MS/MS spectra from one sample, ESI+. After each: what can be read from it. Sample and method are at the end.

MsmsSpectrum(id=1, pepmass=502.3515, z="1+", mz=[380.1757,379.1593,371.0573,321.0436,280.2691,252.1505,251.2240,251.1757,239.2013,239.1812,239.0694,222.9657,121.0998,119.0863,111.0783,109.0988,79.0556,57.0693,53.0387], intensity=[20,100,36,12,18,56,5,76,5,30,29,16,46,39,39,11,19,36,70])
Tentative composition C30H48NO5+. A better scan would help confirm this. Some main peaks are unassigned, so the spectrum may be mixed. It comes off at 12.1 min.

MsmsSpectrum(id=2, pepmass=122.0961, z="1+", mz=[119.0723,107.0724,106.0637,94.0626,92.0481,91.0549,89.0375,81.0694,79.0531,78.1037,78.0450,78.0338,77.0376,66.0458,65.0383,51.0227,41.0381], intensity=[21,10,45,5,42,18,10,15,100,5,21,27,89,41,21,26,55], annotation=["","C7H9N+•","","","","C7H7+ loss of CH5N","","C6H9+ loss of C2H3N","","","","C5H4N+ loss of C3H8","C6H5+ loss of C2H7N","","C5H5+ loss of C3H7N","C4H3+ loss of C4H9N","C3H5+ loss of C5H7N"])
C8H12N+; most likely C8H11N as [M+H]+. No structure assigned. Likely class: Pyridines and derivatives. It comes off at 12.2 min.
Possible structures for C8H11N [M+H]+ (probability): 2,4,6-Trimethylpyridine, Cc1cc(C)nc(C)c1 28%; 2,3,6-trimethylpyridine, Cc1ccc(C)c(C)n1 6%; 2,3,5-Trimethylpyridine, Cc1cnc(C)c(C)c1 4%; something else 62%

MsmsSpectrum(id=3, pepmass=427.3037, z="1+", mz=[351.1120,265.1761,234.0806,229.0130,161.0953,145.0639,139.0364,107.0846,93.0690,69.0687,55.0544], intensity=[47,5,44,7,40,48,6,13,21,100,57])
Fragments with one fitting formula: 107.0846 C8H11+, 93.0690 C7H9+, 55.0544 C4H7+. Formula: undetermined. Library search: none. It comes off at 12.3 min.

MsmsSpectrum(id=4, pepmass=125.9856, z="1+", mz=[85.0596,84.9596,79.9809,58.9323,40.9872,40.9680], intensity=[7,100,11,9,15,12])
Likely inorganic or metal-containing ion. It comes off at 12.2 min.

MsmsSpectrum(id=5, pepmass=352.1898, z="1+", mz=[352.1906,306.2117,284.1278,280.8536,270.1135,245.9284,238.0853,230.0759,228.1044,216.9894,216.0653,191.1469,128.9287,95.0851,69.0693], intensity=[100,19,7,9,40,3,2,5,11,5,20,5,3,18,13], annotation=["C22H26NO3+ (precursor)","","C17H18NO3+ loss of C5H8","","C16H16NO3+ loss of C6H10","","C15H12NO2+ loss of C7H14O","","","","C12H10NO3+ loss of C10H16","","","C7H11+","C5H9+"])
Tentative composition C22H26NO3+. It comes off at 12.2 min.
Possible structures for C22H25NO3 [M+H]+ (probability): Leporin B, CC=CC1Oc2c(-c3ccccc3)cn(O)c(=O)c2C2C(C)CCCC12 13%; C=C(C)C1CCC(C)=CC1c1c(O)cc(-c2ccc(=O)n(C)c2)cc1O 3%; something else 84%

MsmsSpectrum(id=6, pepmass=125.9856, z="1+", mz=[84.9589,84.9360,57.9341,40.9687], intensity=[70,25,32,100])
Likely inorganic or metal-containing ion. A better scan would help confirm this. It comes off at 12.3 min.

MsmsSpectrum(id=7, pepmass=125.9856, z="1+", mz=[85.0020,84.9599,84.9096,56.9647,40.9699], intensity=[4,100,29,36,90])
Likely inorganic or metal-containing ion. It comes off at 12.2 min.

MsmsSpectrum(id=8, pepmass=502.3515, z="1+", mz=[502.3513,484.3423,472.3302,441.0898,432.1219,427.7467,427.3221,421.1884,420.1951,391.2924,379.1591,163.1440,137.1325,69.0695,57.0697], intensity=[100,41,6,35,6,14,34,5,22,6,8,33,21,20,56], annotation=["C30H48NO5+ (precursor)","C30H46NO4+ loss of H2O","","","","","C28H43O3+ loss of C2H5NO2","","","","","","C10H17+","C5H9+","C4H9+"])
Tentative composition C30H48NO5+. It comes off at 12.1 min.

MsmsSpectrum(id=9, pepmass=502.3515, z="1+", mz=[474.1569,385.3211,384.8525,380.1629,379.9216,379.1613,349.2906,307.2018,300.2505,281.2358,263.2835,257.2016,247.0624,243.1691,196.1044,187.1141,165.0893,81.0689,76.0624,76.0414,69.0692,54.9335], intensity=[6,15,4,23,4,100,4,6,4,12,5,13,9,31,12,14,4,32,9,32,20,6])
Tentative composition C30H48NO5+. A better scan would help confirm this. Some main peaks are unassigned, so the spectrum may be mixed. It comes off at 12.1 min.

MsmsSpectrum(id=10, pepmass=379.3354, z="1+", mz=[379.3358,338.0931,309.2556,281.2245,271.2381,213.1601,203.9967,201.1609,199.1517,173.1319,171.1169,165.1604,161.1324,159.1159,149.1324,147.1177,145.0994,125.1330,111.1179,83.0859,69.0699,57.0685], intensity=[100,10,24,3,10,5,4,15,16,21,12,4,20,21,13,10,25,41,7,15,40,12], annotation=["C28H43+ (precursor)","","C23H33+ loss of C5H10","C21H29+ loss of C7H14","","","","","","C13H17+","C13H15+","","C12H17+","C12H15+","C11H17+","","","C9H17+","","C6H11+","C5H9+",""])
Tentative composition C28H43+. It comes off at 12.1 min.
Possible structures for C28H44O [M+H-H2O]+ (probability): Ergosterol, CC(C)C(C)C=CC(C)C1CCC2C3=CC=C4CC(O)CCC4(C)C3CCC21C 26%; CC(C)C(C)C=CC(C)C1CCC2C3=C(CCC21C)C1(C)CCC(O)CC1C=C3 4%; ergosta-5,7,24(28)-trien-3beta-ol, C=C(CCC(C)C1CCC2C3=CC=C4CC(O)CCC4(C)C3CCC21C)C(C)C 4%; something else 66%

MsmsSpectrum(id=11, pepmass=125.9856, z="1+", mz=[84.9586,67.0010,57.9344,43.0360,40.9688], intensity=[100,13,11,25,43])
Likely inorganic or metal-containing ion. A better scan would help confirm this. It comes off at 12.3 min.

MsmsSpectrum(id=12, pepmass=379.3354, z="1+", mz=[368.7437,188.0273,159.1170,148.0463,133.0999,131.0841,129.0680,124.1200,107.0838,105.0698,95.0848,93.0693,81.0696,77.0388,69.0698,55.0534], intensity=[10,10,19,6,7,10,6,18,9,37,5,5,8,9,100,14], annotation=["","","C12H15+","","","","","","","C8H9+","C7H11+","C7H9+","C6H9+","C6H5+","C5H9+","C4H7+"])
Tentative composition C28H43+. It comes off at 12.1 min.

MsmsSpectrum(id=13, pepmass=122.0961, z="1+", mz=[120.0795,107.0718,106.0637,104.0506,103.0518,94.0631,80.0483,79.0539,78.0341,77.0381,65.0387,53.0374,50.0132,41.0381], intensity=[32,9,22,18,7,15,14,81,16,100,34,45,6,19], annotation=["","","","","","","","C6H7+ loss of C2H5N","C5H4N+ loss of C3H8","C6H5+ loss of C2H7N","C5H5+ loss of C3H7N","","","C3H5+ loss of C5H7N"])
C8H12N+; most likely C8H11N as [M+H]+. No structure assigned. Likely class: Pyridines and derivatives. A better scan would help confirm this. It comes off at 12.2 min.
Possible structures for C8H11N [M+H]+ (probability): 2,4,6-Trimethylpyridine, Cc1cc(C)nc(C)c1 28%; 2,3,5-Trimethylpyridine, Cc1cnc(C)c(C)c1 8%; 2,3,6-trimethylpyridine, Cc1ccc(C)c(C)n1 8%; 2,4,5-trimethylpyridine, Cc1cc(C)c(C)cn1 3%; something else 53%

MsmsSpectrum(id=14, pepmass=604.3477, z="1+", mz=[604.3495,536.2874,518.2770,443.2279,437.2159,415.2304,363.2407,338.1513,199.1459,120.0793], intensity=[67,100,12,13,5,5,5,14,6,13], annotation=["C34H46N5O5+ (precursor)","C29H38N5O5+ loss of C5H8","","C23H31N4O5+ loss of C11H15N","C24H29N4O4+ loss of C10H17NO","","","","",""])
Tentative composition C34H46N5O5+. It comes off at 12.3 min.
Possible structures for C34H45N5O5 [M+H]+ (probability): Nidulanin A, C=CC(C)(C)Nc1ccccc1C(=O)CC1NC(=O)C(C(C)C)NC(=O)C(C(C)C)NC(=O)C(Cc2ccccc2)NC1=O 19%; C=CC(C)(C)Nc1ccccc1C(=O)CC1NC(=O)C(Cc2ccccc2)NC(=O)C(C(C)C)NC(=O)C(C(C)C)NC1=O 3%; something else 78%

MsmsSpectrum(id=15, pepmass=379.3354, z="1+", mz=[223.9797,145.0999,121.1002,119.0856,117.0708,115.0544,107.0841,95.0863,93.0696,91.0538,83.0852,83.0477,81.0694,69.0698,57.0692,55.0539,43.0528,41.0383], intensity=[6,6,7,6,9,5,5,14,11,5,12,6,13,100,9,14,9,28], annotation=["","","C9H13+","C9H11+","","C9H7+","","C7H11+","C7H9+","C7H7+","C6H11+","","C6H9+","C5H9+","C4H9+","C4H7+","","C3H5+"])
Ion formula C28H43+; adduct and structure open. A better scan would help confirm this. It comes off at 12.1 min.
Possible structures (probability): Ergosterol, CC(C)C(C)C=CC(C)C1CCC2C3=CC=C4CC(O)CCC4(C)C3CCC21C as [M+H-H2O]+ 23%; CC(C)C(C)C=CC(C)C1CCC2C3C(O)C=C4CC(O)CCC4(C)C3CCC12C as [M+H-2H2O]+ 7%; CC1=C(C=CC2=CCCC3(C)C2CCC3C(C)C=CC(C)C(C)C)CC(O)CC1 as [M+H-H2O]+ 4%; ergosta-7,22-diene-3beta,6beta-diol, CC(C)C(C)C=CC(C)C1CCC2C3=CC(O)C4CC(O)CCC4(C)C3CCC21C as [M+H-2H2O]+ 3%; something else 63%

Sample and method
Organism: Aspergillus section Flavi
MS platform: Agilent Quadrupole Time-of-Flight LC/MS
This injection: material: agar culture plugs; medium: Czapek yeast agar (CYA); extract: isopropanol:ethyl acetate (1:3) with 1% formic acid; time: 7 days
Dataset: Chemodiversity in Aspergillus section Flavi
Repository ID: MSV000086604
